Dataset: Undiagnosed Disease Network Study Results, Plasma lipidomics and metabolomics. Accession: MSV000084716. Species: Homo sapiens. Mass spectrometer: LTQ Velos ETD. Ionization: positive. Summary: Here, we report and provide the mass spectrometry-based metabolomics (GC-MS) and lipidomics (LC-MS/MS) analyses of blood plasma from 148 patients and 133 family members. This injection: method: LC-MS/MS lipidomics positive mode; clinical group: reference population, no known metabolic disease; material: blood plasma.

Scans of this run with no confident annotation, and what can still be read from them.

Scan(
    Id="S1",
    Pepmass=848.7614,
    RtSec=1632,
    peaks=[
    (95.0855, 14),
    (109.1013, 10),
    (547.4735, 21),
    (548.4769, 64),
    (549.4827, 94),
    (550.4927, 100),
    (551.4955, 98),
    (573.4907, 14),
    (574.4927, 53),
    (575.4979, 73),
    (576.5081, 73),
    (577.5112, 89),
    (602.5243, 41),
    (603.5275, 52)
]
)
Composition C53H100NO6+; not identified further. The selected precursor is its M+2 isotope peak.

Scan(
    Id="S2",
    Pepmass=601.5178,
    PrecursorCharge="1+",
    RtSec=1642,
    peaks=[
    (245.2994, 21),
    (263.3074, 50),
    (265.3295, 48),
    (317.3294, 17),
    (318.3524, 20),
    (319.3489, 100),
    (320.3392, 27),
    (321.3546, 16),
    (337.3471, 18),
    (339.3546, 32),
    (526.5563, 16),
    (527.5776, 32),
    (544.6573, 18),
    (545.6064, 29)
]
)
Best ion formula, uncertain: C39H69O4+. This scan alone may not settle the call.

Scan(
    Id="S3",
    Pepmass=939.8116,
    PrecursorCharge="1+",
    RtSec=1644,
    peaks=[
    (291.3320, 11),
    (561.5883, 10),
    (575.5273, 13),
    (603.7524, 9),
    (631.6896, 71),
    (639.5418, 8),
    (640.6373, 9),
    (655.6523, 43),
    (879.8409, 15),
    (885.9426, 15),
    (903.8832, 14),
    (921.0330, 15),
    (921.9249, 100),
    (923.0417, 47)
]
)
Best ion formula, uncertain: C59H107N2O6+. Another ion of the same compound would help confirm this.

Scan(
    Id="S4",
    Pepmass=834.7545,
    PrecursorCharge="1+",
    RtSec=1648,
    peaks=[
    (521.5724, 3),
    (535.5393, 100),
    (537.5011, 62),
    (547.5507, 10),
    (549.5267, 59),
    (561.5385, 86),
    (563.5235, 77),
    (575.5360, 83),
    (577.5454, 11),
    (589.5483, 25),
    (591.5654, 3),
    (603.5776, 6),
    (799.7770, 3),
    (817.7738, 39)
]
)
Best ion formula, uncertain: C52H100NO6+. This scan alone may not settle the call.

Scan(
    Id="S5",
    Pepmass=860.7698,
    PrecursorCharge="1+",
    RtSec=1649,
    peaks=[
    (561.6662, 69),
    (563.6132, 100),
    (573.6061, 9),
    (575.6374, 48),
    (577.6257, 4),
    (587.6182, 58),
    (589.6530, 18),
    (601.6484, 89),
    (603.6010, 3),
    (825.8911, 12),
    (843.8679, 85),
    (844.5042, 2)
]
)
Best ion formula, uncertain: C54H102NO6+.

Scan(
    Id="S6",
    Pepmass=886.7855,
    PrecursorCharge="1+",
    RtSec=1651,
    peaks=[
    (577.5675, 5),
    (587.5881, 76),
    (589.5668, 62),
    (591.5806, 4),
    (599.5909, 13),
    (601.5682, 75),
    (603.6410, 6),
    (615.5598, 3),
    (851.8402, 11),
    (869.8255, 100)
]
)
Composition C56H104NO6+; not identified further. This scan alone may not settle the call.

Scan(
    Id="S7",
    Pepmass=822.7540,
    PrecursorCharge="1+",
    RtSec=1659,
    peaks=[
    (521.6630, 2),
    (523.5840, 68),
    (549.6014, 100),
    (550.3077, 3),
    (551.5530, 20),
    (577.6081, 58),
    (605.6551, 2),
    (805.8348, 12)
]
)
Best ion formula, uncertain: C51H100NO6+. This scan alone may not settle the call.

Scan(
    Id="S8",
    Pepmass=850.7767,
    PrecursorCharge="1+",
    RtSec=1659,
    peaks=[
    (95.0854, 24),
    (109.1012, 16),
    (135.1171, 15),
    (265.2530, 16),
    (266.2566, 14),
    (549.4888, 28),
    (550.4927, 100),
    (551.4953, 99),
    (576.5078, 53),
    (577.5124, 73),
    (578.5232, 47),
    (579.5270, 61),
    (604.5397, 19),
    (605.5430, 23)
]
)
Composition C53H102NO6+; not identified further. The selected precursor is its M+2 isotope peak.

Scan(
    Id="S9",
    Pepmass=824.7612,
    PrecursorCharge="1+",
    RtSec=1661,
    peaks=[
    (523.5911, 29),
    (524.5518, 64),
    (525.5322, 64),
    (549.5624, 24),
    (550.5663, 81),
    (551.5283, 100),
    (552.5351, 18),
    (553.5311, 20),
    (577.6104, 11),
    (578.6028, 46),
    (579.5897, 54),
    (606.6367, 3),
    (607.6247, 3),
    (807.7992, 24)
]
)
Best ion formula, uncertain: C51H100NO6+. The selected precursor is its M+2 isotope peak.

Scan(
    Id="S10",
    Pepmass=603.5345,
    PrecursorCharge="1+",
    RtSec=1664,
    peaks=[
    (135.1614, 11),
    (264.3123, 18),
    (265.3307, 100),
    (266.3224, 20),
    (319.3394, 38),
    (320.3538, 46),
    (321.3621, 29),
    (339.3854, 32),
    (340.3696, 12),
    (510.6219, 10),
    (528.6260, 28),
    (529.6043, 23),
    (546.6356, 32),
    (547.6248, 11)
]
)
Composition C39H71O4+; not identified further. This scan alone may not settle the call.

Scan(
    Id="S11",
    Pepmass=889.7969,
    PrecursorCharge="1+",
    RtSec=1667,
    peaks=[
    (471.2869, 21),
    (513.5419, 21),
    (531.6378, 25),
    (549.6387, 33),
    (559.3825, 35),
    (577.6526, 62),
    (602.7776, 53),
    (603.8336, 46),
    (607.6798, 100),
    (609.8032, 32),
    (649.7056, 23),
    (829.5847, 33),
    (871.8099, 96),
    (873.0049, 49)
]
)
Best ion formula, uncertain: C55H105N2O6+. Another ion of the same compound would help confirm this.

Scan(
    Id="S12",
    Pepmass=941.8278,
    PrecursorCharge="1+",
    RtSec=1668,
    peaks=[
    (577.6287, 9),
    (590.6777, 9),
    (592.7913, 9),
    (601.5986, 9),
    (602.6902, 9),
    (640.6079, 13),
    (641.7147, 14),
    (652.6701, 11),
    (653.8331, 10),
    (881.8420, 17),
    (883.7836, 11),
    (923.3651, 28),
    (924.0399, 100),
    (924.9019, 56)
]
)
Best ion formula, uncertain: C59H109N2O6+. Another ion of the same compound would help confirm this.

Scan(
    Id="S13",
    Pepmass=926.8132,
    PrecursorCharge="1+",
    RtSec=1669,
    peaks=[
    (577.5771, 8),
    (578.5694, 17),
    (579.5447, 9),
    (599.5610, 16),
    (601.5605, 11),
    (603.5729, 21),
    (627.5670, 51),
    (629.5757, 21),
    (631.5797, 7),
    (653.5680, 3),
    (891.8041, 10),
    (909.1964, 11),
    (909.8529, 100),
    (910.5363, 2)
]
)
Composition C59H108NO6+; not identified further. This scan alone may not settle the call.

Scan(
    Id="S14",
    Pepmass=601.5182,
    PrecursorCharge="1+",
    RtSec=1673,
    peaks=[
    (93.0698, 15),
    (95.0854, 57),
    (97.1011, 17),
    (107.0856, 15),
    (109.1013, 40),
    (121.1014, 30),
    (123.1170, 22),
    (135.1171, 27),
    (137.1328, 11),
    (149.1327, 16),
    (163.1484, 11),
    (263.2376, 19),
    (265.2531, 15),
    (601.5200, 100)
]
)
Ion C39H69O4+, likely [M+H-H2O]+ of C39H70O5; structure open.
Peak assignments: 601.5200 C39H69O4+ (precursor); 265.2531 C18H33O+; 263.2376 C18H31O+; 163.1484 C12H19+; 149.1327 C11H17+; 137.1328 C10H17+; 135.1171 C10H15+; 123.1170 C9H15+; 121.1014 C9H13+; 109.1013 C8H13+; 107.0856 C8H11+; 97.1011 C7H13+; 95.0854 C7H11+; 93.0698 C7H9+

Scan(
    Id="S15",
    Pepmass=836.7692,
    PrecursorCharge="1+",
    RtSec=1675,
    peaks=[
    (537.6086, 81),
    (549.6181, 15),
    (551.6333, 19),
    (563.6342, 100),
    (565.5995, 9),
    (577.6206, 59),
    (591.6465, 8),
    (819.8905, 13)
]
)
Composition C52H102NO6+; not identified further. This scan alone may not settle the call.

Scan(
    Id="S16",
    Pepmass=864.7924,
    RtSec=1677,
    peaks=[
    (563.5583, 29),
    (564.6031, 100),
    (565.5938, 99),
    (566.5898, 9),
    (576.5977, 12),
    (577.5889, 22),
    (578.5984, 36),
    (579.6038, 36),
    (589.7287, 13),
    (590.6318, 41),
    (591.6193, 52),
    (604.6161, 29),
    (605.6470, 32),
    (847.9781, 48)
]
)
Best ion formula, uncertain: C54H104NO6+. The selected precursor is its M+2 isotope peak.

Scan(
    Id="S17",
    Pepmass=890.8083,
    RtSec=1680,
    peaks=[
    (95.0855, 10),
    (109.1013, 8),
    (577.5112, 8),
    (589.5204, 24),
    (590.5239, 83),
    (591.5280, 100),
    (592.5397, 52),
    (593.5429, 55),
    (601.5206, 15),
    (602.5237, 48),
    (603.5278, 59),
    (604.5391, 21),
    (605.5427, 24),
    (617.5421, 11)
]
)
Best ion formula, uncertain: C56H106NO6+. The selected precursor is its M+2 isotope peak.

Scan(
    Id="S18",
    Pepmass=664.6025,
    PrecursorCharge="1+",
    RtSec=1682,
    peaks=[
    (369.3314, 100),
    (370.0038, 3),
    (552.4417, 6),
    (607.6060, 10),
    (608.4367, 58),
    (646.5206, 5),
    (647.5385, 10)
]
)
Best ion formula, uncertain: C45H78NO2+. This scan alone may not settle the call. Much of the strong signal is not assigned to this ion.

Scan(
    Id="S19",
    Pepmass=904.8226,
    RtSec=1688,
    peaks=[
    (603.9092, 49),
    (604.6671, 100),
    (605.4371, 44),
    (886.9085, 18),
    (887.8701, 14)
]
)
Best ion formula, uncertain: C57H108NO6+. The selected precursor is its M+2 isotope peak.

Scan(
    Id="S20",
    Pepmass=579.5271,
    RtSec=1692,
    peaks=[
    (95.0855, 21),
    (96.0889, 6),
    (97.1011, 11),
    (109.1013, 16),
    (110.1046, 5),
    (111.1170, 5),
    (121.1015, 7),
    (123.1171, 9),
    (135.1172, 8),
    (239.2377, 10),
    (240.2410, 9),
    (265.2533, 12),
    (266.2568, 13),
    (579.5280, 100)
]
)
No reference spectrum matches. No confident formula. Small ions: 135.1172 C10H15+, 123.1171 C9H15+, 121.1015 C9H13+, 111.1170 C8H15+, 109.1013 C8H13+, 97.1011 C7H13+, 95.0855 C7H11+.

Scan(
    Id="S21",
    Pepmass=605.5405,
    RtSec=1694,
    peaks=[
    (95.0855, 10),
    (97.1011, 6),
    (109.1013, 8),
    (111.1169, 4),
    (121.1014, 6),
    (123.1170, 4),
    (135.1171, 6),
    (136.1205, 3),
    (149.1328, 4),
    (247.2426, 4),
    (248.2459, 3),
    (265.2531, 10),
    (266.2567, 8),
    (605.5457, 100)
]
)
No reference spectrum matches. No confident formula. Small ions: 149.1328 C11H17+, 135.1171 C10H15+, 123.1170 C9H15+, 121.1014 C9H13+, 111.1169 C8H15+, 109.1013 C8H13+, 97.1011 C7H13+, 95.0855 C7H11+.

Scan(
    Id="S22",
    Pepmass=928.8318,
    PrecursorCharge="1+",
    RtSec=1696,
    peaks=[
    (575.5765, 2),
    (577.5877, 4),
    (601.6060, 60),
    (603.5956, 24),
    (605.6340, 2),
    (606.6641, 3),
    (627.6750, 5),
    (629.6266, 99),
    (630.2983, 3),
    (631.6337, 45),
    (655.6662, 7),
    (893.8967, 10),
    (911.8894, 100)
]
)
Best ion formula, uncertain: C59H110NO6+.

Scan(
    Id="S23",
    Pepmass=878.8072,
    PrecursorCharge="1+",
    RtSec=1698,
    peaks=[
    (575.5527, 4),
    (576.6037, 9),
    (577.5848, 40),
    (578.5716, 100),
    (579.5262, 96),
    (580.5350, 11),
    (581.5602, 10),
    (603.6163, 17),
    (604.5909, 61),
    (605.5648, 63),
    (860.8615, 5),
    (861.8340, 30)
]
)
Best ion formula, uncertain: C55H106NO6+. The selected precursor is its M+2 isotope peak.

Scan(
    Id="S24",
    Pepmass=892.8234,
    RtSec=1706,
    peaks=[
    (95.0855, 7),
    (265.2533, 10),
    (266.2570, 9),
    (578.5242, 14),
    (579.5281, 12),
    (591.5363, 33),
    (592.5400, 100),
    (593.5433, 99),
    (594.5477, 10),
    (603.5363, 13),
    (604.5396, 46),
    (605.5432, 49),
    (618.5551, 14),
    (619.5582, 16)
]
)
Best ion formula, uncertain: C56H108NO6+. The selected precursor is its M+2 isotope peak.

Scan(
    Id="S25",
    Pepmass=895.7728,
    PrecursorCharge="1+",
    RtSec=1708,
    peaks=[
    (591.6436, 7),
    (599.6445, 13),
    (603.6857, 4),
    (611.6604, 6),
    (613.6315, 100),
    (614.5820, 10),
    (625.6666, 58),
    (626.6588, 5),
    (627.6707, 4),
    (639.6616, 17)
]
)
Ion C56H104NaO6+, likely [M+Na]+ of C56H104O6; structure open. Class: Glycerolipids. This scan alone may not settle the call.
Peak assignments: 625.6666 C45H85+; 613.6315 C43H81O+; 591.6436 C41H83O+

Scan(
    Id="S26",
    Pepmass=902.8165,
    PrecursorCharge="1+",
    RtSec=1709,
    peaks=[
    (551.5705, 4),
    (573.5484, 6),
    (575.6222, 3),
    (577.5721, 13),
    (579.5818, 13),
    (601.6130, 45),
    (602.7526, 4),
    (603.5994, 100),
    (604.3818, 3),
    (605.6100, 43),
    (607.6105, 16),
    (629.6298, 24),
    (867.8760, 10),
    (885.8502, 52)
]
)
Composition C57H108NO6+; not identified further. This scan alone may not settle the call.

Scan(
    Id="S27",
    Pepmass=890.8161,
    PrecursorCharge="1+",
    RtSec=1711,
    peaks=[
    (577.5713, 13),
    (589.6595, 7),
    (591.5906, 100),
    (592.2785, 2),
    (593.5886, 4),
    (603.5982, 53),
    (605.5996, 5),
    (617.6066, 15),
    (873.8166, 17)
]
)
Best ion formula, uncertain: C56H108NO6+. This scan alone may not settle the call.

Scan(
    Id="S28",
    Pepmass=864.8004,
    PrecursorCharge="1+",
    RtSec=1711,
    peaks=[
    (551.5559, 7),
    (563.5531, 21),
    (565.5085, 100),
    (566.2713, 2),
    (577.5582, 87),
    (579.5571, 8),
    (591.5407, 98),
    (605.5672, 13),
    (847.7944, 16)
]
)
Best ion formula, uncertain: C54H106NO6+. Class: Glycerolipids.
Peak assignments: 577.5582 C38H73O3+

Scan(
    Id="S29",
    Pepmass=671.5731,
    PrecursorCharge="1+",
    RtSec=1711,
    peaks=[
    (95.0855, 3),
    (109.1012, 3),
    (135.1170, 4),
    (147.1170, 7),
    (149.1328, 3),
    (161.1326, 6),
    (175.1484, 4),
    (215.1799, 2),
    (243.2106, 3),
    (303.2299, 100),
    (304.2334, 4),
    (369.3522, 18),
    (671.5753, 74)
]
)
Tentatively the lipid CE 18:2 (C45H76O2, [M+Na]+).
Peak assignments: 671.5753 C45H76NaO2+ (precursor); 369.3522 C27H45+; 303.2299 C18H32NaO2+; 161.1326 C12H17+; 147.1170 C11H15+
